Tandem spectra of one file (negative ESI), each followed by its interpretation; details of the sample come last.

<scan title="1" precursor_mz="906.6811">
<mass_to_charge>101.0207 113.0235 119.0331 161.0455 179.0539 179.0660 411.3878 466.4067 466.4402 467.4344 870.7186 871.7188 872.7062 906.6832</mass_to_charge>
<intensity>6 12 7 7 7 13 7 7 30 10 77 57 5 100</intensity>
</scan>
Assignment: The ion is C50H97ClNO10-. A better scan would help confirm this. Retention 351 s. Collision energy 20.

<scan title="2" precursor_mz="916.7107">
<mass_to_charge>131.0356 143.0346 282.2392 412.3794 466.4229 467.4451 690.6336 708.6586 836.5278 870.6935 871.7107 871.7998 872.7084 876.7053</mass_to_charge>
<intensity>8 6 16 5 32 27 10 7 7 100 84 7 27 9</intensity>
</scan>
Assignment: The ion is C51H98NO12-. Retention 352 s. Collision energy 20.

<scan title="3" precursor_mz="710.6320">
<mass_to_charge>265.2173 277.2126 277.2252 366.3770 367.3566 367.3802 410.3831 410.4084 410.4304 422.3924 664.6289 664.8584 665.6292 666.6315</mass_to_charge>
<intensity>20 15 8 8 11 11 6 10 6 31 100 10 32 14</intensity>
<ann>"C17H29O2-" "" "" "" "C24H47O2-" "" "" "" "" "" "C42H82NO4- (loss of CH2O2)" "" "" ""</ann>
</scan>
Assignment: The ion is C43H84NO6-. Class: Sphingolipids. A better scan would help confirm this. Retention 358 s. Collision energy 20.

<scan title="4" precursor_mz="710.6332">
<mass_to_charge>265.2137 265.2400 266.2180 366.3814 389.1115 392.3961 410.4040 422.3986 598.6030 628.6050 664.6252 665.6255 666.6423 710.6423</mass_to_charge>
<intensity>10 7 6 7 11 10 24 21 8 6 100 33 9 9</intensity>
<ann>"" "" "" "" "" "" "" "C27H52NO2-" "" "C42H78NO2- (loss of CH6O4)" "C42H82NO4- (loss of CH2O2)" "" "C42H84NO4- (loss of CO2)" ""</ann>
</scan>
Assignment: The ion is C43H84NO6-. A better scan would help confirm this. Retention 359 s. Collision energy 20.

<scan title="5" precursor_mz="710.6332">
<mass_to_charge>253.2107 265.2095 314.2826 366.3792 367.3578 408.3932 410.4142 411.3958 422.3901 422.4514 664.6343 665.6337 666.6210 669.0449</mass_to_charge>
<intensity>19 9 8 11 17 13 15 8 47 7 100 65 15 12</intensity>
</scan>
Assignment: The ion is C43H84NO6-. Retention 360 s. Collision energy 20.

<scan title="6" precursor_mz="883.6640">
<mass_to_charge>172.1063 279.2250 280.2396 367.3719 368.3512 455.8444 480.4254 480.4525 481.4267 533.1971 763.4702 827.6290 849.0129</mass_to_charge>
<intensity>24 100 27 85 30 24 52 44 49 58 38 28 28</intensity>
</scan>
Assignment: Tentative composition C54H91O9-. A better scan would help confirm this. Retention 360 s. Collision energy 20.

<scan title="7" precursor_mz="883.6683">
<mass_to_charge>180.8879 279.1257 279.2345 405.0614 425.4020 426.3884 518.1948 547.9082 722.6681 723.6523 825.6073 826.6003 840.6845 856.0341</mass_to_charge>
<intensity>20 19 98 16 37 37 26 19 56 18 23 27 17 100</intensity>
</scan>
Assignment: Tentative composition C54H91O9-. A better scan would help confirm this. Retention 360 s. Collision energy 20.

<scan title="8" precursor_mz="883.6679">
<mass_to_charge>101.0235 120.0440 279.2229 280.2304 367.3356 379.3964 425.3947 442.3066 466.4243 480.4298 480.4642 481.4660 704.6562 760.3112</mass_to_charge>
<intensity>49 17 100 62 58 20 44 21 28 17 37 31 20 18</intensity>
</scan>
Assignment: Tentative composition C54H91O9-. A better scan would help confirm this. Retention 361 s. Collision energy 20.

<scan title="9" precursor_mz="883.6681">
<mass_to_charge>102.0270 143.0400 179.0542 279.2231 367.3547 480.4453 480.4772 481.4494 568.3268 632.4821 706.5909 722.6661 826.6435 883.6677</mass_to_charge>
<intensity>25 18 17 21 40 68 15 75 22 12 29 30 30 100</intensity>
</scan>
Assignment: Tentative composition C54H91O9-. A better scan would help confirm this. Some main peaks are unassigned, so the spectrum may be mixed. Retention 362 s. Collision energy 20.

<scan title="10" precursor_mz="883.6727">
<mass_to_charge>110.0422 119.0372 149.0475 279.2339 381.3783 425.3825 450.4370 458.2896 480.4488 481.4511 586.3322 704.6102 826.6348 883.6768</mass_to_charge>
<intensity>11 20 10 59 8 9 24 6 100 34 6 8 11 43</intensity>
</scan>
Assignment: Tentative composition C54H91O9-. A better scan would help confirm this. Some main peaks are unassigned, so the spectrum may be mixed. Retention 363 s. Collision energy 20.

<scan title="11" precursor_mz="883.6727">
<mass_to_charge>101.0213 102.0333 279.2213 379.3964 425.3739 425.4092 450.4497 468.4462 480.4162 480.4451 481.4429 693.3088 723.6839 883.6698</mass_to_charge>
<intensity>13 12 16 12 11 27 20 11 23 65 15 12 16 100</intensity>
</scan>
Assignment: Tentative composition C54H91O9-. A better scan would help confirm this. Retention 363 s. Collision energy 20.

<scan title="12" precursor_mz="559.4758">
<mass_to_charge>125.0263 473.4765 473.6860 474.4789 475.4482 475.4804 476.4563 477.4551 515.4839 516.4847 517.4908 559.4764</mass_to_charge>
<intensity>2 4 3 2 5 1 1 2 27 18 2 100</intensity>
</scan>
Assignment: Precursor loses CO2 to 515.4839, C3H2O3 to 473.4765. Retention 366 s. Collision energy 20.

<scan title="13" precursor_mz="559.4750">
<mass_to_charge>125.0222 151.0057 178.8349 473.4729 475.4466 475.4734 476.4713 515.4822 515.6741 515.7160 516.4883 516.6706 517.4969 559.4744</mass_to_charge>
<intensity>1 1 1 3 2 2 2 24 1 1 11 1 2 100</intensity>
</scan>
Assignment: Precursor loses CO2 to 515.4822, C3H2O3 to 473.4729. Retention 368 s. Collision energy 20.

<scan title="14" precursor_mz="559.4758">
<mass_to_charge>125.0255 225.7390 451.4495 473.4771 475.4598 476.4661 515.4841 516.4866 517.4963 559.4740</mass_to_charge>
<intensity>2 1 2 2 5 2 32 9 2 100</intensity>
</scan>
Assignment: Ranked ion formulas (unconfirmed): C36H63O4-, score 0.33. Precursor loses CO2 to 515.4841. Retention 370 s. Collision energy 20.

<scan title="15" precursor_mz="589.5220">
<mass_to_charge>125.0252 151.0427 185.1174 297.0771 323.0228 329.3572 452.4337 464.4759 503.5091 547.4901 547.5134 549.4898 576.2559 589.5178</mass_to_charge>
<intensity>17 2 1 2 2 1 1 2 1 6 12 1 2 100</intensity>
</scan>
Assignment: Precursor loses C2H2O to 547.5134. Retention 373 s. Collision energy 20.

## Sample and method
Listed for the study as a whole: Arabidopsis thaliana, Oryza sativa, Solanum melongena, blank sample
Acquired on: Waters XEVO-G2QTOF
Dataset: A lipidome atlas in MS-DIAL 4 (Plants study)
